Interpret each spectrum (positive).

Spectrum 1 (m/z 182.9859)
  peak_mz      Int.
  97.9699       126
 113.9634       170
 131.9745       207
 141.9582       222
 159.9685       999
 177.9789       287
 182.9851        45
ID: Likely inorganic or metal-containing ion. Observed at 871 s.

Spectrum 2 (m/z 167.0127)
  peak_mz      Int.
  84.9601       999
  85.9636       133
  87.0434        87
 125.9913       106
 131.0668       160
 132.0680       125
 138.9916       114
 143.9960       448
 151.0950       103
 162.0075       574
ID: Likely inorganic or metal-containing ion. Observed at 896 s.

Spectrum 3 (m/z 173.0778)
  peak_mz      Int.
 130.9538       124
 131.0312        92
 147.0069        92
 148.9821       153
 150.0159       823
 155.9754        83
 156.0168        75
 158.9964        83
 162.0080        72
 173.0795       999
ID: Losses from the precursor: C3H6 to 131.0312. Observed at 875 s.

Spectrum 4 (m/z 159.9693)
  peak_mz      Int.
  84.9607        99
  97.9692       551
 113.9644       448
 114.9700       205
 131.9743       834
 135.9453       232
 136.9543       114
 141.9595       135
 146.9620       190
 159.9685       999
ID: Likely inorganic or metal-containing ion. Observed at 877 s.

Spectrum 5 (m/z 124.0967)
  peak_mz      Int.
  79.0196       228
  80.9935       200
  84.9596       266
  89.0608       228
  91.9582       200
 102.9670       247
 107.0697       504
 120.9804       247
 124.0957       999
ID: Tentative composition C4H14NO3+. Observed at 874 s.

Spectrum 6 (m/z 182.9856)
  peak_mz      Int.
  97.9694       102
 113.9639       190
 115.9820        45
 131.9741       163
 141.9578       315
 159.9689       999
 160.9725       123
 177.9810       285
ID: Likely inorganic or metal-containing ion. Observed at 885 s.

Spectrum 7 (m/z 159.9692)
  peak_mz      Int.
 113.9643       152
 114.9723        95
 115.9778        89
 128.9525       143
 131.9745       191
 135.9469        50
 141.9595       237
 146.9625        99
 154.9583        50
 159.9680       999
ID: Losses from the precursor: H2O to 141.9595, CO to 131.9745, CH2O2 to 113.9643. Observed at 876 s.

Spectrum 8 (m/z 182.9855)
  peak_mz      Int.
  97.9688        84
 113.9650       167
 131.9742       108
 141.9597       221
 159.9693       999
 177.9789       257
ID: Likely inorganic or metal-containing ion. Observed at 872 s.

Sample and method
Acquired on: maXis
Study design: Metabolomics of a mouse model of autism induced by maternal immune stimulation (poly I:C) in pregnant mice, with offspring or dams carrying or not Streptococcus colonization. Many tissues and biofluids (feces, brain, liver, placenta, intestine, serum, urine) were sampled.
Sample metadata: run type: blank
Dataset: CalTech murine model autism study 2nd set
